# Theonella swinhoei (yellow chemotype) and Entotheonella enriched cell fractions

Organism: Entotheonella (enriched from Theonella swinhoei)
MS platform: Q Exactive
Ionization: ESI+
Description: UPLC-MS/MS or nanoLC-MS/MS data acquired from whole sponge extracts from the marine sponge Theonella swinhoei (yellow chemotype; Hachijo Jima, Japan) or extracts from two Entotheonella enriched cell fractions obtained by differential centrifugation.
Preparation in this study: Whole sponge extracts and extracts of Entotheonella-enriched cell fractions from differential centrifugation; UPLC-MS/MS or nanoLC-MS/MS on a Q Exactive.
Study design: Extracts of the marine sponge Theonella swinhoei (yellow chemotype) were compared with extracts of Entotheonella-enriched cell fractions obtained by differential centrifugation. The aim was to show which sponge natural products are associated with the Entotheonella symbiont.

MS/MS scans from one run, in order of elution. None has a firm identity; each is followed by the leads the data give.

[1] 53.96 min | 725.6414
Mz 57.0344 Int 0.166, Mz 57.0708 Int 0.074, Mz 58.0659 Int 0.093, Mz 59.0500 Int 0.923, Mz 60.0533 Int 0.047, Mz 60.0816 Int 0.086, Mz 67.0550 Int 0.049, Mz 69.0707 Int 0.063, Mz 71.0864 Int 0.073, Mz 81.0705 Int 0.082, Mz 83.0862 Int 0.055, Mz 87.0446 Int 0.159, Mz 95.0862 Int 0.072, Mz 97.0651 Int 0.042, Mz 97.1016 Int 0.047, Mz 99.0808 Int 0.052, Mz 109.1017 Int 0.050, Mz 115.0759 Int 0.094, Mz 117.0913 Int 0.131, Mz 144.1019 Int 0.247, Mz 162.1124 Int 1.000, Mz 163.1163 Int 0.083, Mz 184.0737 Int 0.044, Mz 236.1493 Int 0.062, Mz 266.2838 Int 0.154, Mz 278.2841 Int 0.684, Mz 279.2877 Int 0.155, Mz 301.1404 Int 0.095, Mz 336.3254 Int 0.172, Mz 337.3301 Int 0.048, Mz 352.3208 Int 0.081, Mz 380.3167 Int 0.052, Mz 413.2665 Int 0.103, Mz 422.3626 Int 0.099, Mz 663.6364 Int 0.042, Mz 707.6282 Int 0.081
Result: By mass alone: 117.0913 C6H13O2+, 115.0759 C6H11O2+, 109.1017 C8H13+, 99.0808 C6H11O+, 95.0862 C7H11+, 87.0446 C4H7O2+, 83.0862 C6H11+, 81.0705 C6H9+, 71.0864 C5H11+, 69.0707 C5H9+, 60.0816 C3H10N+, 59.0500 C3H7O+, 58.0659 C3H8N+. No formula scored well. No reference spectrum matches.

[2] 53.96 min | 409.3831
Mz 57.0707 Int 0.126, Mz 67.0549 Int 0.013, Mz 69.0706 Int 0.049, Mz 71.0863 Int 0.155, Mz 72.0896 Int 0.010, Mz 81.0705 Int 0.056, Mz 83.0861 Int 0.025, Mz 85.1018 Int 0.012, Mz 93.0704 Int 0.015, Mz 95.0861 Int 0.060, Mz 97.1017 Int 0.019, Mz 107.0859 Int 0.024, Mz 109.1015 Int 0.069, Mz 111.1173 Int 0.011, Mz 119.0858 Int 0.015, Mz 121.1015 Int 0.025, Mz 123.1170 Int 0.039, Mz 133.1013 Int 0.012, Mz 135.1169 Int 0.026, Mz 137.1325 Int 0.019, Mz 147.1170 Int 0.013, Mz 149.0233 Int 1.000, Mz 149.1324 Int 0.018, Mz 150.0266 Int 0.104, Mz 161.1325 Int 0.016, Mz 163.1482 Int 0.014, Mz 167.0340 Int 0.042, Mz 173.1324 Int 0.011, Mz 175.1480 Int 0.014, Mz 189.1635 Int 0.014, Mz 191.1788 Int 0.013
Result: By mass alone: 109.1015 C8H13+, 95.0861 C7H11+, 81.0705 C6H9+, 71.0863 C5H11+, 57.0707 C4H9+. No formula scored well. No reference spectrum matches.

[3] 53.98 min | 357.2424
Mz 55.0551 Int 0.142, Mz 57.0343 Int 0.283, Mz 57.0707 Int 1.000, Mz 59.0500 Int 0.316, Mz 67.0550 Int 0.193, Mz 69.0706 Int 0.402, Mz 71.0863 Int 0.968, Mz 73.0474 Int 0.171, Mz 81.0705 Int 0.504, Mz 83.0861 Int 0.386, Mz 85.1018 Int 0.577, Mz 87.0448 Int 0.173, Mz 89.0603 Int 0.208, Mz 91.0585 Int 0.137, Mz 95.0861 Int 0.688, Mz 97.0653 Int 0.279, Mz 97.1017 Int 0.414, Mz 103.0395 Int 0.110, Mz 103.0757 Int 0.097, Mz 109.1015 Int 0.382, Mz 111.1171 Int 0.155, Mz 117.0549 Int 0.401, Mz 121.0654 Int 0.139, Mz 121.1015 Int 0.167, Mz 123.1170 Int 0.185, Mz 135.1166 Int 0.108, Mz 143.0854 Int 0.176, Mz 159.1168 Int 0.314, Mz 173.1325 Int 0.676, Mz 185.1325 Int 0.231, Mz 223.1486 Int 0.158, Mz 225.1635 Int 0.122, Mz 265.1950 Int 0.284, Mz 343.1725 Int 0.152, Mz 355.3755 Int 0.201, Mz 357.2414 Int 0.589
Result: By mass alone: 123.1170 C9H15+, 121.1015 C9H13+, 121.0654 C8H9O+, 117.0549 C5H9O3+, 111.1171 C8H15+, 109.1015 C8H13+, 103.0757 C5H11O2+, 103.0395 C4H7O3+, 97.1017 C7H13+, 97.0653 C6H9O+, 95.0861 C7H11+, 89.0603 C4H9O2+, 87.0448 C4H7O2+, 85.1018 C6H13+, 83.0861 C6H11+, 81.0705 C6H9+, 71.0863 C5H11+, 69.0706 C5H9+, 67.0550 C5H7+, 59.0500 C3H7O+, 57.0707 C4H9+, 57.0343 C3H5O+. No formula scored well. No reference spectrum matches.

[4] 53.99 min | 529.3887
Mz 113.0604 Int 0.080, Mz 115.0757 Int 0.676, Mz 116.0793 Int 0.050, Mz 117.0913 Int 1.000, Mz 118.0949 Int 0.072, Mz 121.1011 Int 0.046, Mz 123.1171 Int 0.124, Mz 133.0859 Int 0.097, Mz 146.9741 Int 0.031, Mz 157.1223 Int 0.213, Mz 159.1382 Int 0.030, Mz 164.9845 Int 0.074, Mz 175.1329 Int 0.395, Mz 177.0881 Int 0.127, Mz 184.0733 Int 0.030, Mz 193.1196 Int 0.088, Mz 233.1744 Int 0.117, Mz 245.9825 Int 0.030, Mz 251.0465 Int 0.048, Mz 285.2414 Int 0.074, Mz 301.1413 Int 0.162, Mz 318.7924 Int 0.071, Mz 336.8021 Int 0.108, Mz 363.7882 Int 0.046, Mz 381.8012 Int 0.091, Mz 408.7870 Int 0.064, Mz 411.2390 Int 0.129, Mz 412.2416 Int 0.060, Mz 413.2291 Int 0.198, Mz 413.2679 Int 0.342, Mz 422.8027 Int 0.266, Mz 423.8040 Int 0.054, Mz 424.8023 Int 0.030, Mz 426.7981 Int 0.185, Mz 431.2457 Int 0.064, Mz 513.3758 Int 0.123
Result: By mass alone: 123.1171 C9H15+, 117.0913 C6H13O2+, 115.0757 C6H11O2+, 113.0604 C6H9O2+. No formula scored well. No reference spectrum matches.

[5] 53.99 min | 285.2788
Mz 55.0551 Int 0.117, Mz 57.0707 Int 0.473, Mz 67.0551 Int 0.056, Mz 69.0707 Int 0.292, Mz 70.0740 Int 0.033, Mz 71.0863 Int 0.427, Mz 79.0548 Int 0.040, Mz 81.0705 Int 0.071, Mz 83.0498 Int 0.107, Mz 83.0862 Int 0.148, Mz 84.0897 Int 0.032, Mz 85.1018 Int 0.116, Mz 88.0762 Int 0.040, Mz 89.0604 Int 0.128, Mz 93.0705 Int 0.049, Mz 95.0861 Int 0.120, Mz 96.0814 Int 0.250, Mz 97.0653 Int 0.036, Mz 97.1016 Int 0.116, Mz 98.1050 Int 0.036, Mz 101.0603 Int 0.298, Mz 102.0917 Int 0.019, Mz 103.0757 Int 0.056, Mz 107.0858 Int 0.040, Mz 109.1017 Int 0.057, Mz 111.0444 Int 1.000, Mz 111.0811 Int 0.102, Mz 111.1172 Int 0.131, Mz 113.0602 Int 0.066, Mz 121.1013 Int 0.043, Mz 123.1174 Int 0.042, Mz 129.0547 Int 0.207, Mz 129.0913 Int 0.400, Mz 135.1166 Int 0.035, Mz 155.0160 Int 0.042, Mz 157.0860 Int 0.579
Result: By mass alone: 129.0913 C7H13O2+, 111.1172 C8H15+, 103.0757 C5H11O2+, 101.0603 C5H9O2+, 97.1016 C7H13+, 89.0604 C4H9O2+, 85.1018 C6H13+, 83.0862 C6H11+, 83.0498 C5H7O+, 81.0705 C6H9+, 71.0863 C5H11+, 69.0707 C5H9+, 67.0551 C5H7+, 57.0707 C4H9+. No formula scored well. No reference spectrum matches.

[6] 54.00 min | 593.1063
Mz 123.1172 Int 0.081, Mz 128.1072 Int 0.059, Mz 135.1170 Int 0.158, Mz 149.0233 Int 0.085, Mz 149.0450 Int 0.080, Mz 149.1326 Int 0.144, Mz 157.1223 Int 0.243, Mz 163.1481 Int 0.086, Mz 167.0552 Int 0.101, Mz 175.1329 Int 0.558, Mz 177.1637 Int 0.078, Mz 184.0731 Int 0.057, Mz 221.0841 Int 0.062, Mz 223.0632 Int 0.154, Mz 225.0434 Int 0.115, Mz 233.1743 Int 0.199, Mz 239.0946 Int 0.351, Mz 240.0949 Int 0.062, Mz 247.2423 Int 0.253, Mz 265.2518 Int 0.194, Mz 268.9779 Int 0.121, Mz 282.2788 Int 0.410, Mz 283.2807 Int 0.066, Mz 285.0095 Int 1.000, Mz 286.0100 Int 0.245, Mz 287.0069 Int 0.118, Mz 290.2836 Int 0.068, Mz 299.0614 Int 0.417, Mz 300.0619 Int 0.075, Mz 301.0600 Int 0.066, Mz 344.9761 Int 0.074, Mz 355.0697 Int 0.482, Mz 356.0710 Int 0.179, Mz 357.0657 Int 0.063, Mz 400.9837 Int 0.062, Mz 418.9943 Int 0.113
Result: Likely siloxane background ion.

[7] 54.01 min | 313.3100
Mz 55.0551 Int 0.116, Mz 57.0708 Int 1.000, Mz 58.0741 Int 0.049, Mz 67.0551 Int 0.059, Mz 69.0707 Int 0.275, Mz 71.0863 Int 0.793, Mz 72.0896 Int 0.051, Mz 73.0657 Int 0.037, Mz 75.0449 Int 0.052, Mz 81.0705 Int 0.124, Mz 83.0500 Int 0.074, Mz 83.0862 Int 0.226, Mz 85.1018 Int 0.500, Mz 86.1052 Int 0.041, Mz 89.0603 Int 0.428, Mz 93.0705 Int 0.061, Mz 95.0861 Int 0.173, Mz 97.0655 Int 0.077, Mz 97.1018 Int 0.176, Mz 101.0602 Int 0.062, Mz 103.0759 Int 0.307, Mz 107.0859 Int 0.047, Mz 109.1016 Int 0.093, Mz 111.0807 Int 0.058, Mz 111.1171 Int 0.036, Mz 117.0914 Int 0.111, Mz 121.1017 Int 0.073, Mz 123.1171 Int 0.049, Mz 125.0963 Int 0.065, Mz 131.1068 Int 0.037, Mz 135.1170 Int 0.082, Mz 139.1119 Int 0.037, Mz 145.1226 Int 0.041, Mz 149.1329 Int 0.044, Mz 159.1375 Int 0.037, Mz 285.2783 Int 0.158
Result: By mass alone: 117.0914 C6H13O2+, 111.0807 C7H11O+, 109.1016 C8H13+, 103.0759 C5H11O2+, 101.0602 C5H9O2+, 97.1018 C7H13+, 97.0655 C6H9O+, 95.0861 C7H11+, 93.0705 C7H9+, 89.0603 C4H9O2+, 85.1018 C6H13+, 83.0862 C6H11+, 83.0500 C5H7O+, 81.0705 C6H9+, 75.0449 C3H7O2+, 71.0863 C5H11+, 69.0707 C5H9+, 67.0551 C5H7+. No formula scored well. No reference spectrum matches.

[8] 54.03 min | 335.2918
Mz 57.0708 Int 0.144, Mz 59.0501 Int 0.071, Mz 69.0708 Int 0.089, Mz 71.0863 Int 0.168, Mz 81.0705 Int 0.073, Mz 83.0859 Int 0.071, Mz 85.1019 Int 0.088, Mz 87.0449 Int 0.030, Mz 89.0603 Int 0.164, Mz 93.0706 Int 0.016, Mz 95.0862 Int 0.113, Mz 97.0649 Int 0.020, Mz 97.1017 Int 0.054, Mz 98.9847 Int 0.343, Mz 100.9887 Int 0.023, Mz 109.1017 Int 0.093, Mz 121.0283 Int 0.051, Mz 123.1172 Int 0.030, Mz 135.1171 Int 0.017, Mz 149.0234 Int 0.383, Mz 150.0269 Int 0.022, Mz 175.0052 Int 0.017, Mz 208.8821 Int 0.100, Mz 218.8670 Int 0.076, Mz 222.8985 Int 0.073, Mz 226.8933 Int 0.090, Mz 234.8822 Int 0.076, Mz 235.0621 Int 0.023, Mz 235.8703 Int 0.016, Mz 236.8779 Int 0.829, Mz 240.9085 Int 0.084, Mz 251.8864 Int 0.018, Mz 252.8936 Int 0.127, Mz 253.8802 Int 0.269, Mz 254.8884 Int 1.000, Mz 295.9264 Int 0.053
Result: By mass alone: 109.1017 C8H13+, 97.1017 C7H13+, 95.0862 C7H11+, 89.0603 C4H9O2+, 85.1019 C6H13+, 83.0859 C6H11+, 81.0705 C6H9+, 71.0863 C5H11+. No formula scored well. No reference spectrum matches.

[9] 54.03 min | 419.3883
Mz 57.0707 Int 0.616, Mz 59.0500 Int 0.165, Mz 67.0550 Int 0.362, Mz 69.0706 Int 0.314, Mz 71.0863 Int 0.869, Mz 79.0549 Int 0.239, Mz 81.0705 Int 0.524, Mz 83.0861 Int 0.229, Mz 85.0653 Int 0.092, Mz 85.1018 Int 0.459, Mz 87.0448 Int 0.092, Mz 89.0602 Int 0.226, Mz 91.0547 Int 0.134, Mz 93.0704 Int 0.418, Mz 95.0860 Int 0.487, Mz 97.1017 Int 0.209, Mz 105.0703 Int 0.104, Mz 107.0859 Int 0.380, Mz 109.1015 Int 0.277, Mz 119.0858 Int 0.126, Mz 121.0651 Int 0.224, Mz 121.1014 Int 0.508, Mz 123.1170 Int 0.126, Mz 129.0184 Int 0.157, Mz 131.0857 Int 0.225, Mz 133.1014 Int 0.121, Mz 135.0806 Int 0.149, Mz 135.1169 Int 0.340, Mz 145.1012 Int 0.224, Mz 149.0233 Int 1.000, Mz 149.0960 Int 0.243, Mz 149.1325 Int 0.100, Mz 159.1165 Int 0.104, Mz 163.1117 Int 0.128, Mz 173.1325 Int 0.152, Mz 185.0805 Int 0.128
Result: By mass alone: 145.1012 C11H13+, 135.1169 C10H15+, 135.0806 C9H11O+, 131.0857 C10H11+, 123.1170 C9H15+, 121.1014 C9H13+, 121.0651 C8H9O+, 119.0858 C9H11+, 109.1015 C8H13+, 107.0859 C8H11+, 105.0703 C8H9+, 97.1017 C7H13+, 95.0860 C7H11+, 93.0704 C7H9+, 91.0547 C7H7+, 89.0602 C4H9O2+, 87.0448 C4H7O2+, 85.1018 C6H13+, 85.0653 C5H9O+, 83.0861 C6H11+, 81.0705 C6H9+, 79.0549 C6H7+, 71.0863 C5H11+, 69.0706 C5H9+, 67.0550 C5H7+, 59.0500 C3H7O+, 57.0707 C4H9+. No formula scored well. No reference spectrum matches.

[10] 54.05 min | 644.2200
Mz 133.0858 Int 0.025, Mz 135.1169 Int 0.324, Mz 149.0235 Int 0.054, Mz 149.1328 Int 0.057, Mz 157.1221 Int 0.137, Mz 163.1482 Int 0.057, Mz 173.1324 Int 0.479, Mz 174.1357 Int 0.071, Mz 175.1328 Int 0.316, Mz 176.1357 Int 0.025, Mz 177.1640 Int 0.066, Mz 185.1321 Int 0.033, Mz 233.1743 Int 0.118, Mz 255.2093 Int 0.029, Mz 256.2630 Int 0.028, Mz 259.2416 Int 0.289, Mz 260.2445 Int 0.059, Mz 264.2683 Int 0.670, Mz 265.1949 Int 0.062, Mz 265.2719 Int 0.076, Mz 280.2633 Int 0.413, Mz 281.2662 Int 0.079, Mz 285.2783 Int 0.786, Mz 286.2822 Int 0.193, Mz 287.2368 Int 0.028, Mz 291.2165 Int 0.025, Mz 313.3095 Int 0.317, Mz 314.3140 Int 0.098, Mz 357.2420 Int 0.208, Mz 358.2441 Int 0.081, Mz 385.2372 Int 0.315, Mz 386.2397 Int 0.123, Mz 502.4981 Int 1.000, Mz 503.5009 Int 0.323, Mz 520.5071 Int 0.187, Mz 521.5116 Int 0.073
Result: By mass alone: 149.1328 C11H17+, 135.1169 C10H15+. No formula scored well. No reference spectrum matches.

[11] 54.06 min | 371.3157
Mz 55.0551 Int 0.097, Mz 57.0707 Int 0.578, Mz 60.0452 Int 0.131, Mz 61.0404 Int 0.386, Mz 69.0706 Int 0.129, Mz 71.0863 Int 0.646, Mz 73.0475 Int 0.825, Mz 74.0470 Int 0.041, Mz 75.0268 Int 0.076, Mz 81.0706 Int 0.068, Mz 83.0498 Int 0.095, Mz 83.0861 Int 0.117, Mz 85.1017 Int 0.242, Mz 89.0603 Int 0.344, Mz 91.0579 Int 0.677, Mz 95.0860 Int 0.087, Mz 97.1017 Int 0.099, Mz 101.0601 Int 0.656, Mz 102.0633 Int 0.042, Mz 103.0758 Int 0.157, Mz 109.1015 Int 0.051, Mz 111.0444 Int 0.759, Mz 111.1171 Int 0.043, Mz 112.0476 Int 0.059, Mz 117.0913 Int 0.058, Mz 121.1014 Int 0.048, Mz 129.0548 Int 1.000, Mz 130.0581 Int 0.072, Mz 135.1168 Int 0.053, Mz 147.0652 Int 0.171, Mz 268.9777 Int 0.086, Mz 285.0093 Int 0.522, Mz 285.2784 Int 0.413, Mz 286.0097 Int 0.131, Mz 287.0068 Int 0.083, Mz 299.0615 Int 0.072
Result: By mass alone: 135.1168 C10H15+, 129.0548 C6H9O3+, 117.0913 C6H13O2+, 111.0444 C6H7O2+, 109.1015 C8H13+, 103.0758 C5H11O2+, 101.0601 C5H9O2+, 97.1017 C7H13+, 95.0860 C7H11+, 89.0603 C4H9O2+, 85.1017 C6H13+, 83.0861 C6H11+, 83.0498 C5H7O+, 81.0706 C6H9+, 71.0863 C5H11+, 69.0706 C5H9+, 60.0452 C2H6NO+, 57.0707 C4H9+. No formula scored well. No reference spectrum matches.

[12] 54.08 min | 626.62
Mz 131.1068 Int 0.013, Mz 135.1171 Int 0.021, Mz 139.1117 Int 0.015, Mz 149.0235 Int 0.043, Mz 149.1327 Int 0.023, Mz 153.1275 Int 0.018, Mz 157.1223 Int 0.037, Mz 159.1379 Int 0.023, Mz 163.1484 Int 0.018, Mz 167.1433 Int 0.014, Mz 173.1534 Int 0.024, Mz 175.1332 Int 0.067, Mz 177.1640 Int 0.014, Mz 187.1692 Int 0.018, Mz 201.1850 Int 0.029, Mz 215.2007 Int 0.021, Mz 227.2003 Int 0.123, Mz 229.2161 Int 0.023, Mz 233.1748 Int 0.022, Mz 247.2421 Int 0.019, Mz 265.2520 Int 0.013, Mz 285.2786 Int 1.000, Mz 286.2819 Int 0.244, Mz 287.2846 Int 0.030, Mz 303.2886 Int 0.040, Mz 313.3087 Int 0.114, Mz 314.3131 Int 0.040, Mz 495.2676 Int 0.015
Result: No formula scored well. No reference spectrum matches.

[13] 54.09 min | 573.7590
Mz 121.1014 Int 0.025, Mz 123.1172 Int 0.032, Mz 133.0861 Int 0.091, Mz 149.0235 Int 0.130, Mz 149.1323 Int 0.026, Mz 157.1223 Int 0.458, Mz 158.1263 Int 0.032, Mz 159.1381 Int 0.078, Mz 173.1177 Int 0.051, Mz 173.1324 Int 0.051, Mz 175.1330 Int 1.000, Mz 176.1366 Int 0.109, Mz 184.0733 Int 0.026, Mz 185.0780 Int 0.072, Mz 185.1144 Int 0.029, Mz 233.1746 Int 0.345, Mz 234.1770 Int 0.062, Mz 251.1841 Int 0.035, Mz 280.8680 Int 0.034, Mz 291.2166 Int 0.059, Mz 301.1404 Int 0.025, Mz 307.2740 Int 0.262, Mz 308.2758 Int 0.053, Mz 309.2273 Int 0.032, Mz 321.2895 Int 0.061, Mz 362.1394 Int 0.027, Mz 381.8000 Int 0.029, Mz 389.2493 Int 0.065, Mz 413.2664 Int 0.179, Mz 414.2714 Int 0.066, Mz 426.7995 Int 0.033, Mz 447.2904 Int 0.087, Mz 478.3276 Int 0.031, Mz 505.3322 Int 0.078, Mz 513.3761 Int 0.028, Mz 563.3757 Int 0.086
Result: By mass alone: 173.1177 C9H17O3+. No formula scored well. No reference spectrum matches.

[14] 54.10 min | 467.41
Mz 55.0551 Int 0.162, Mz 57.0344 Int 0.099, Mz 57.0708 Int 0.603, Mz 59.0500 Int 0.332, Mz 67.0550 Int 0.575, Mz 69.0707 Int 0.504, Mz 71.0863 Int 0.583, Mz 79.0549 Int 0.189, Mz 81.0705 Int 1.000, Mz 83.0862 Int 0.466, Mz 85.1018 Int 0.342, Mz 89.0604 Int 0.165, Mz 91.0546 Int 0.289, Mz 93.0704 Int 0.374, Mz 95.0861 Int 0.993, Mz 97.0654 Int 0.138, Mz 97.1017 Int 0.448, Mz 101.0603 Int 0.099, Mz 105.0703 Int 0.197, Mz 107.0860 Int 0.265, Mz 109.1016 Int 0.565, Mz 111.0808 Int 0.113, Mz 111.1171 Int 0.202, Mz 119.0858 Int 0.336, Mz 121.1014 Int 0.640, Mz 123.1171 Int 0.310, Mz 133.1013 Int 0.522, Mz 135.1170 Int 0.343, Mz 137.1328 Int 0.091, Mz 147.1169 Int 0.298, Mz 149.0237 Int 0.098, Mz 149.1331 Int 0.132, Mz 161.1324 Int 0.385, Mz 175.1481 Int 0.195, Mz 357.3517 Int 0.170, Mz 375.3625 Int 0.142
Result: By mass alone: 149.1331 C11H17+, 147.1169 C11H15+, 137.1328 C10H17+, 135.1170 C10H15+, 123.1171 C9H15+, 121.1014 C9H13+, 119.0858 C9H11+, 111.1171 C8H15+, 111.0808 C7H11O+, 109.1016 C8H13+, 107.0860 C8H11+, 105.0703 C8H9+, 101.0603 C5H9O2+, 97.1017 C7H13+, 97.0654 C6H9O+, 95.0861 C7H11+, 93.0704 C7H9+, 91.0546 C7H7+, 89.0604 C4H9O2+, 85.1018 C6H13+, 83.0862 C6H11+, 81.0705 C6H9+, 79.0549 C6H7+, 71.0863 C5H11+, 69.0707 C5H9+, 67.0550 C5H7+, 59.0500 C3H7O+. No formula scored well. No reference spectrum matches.

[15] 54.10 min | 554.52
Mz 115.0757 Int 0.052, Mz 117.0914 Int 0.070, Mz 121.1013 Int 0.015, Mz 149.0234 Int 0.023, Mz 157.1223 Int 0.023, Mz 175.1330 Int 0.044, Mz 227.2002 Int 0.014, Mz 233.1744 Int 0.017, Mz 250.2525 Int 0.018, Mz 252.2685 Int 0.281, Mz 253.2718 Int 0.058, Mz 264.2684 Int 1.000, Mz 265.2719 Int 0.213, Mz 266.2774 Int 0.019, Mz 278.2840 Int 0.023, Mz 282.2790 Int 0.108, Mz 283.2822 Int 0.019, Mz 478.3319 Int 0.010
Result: By mass alone: 117.0914 C6H13O2+, 115.0757 C6H11O2+. No formula scored well. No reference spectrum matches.

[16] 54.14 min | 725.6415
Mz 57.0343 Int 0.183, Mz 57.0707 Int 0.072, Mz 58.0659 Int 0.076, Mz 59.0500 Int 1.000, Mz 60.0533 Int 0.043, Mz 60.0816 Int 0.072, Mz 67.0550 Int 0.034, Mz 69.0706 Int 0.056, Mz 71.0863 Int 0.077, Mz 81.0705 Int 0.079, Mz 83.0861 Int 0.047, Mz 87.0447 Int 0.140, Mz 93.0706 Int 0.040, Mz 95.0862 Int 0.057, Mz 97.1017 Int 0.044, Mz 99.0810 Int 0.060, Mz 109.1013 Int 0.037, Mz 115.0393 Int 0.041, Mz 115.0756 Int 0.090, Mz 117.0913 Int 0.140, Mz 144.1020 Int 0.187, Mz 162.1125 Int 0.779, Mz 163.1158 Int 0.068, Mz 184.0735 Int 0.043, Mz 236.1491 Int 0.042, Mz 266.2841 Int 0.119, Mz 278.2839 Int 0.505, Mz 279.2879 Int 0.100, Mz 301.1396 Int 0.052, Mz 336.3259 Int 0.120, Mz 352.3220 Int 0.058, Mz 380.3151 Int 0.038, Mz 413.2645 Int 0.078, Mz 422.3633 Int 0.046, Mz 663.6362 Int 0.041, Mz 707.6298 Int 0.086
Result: By mass alone: 117.0913 C6H13O2+, 115.0756 C6H11O2+, 99.0810 C6H11O+, 95.0862 C7H11+, 87.0447 C4H7O2+, 81.0705 C6H9+, 71.0863 C5H11+, 69.0706 C5H9+, 59.0500 C3H7O+, 58.0659 C3H8N+, 57.0343 C3H5O+. No formula scored well. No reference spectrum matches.
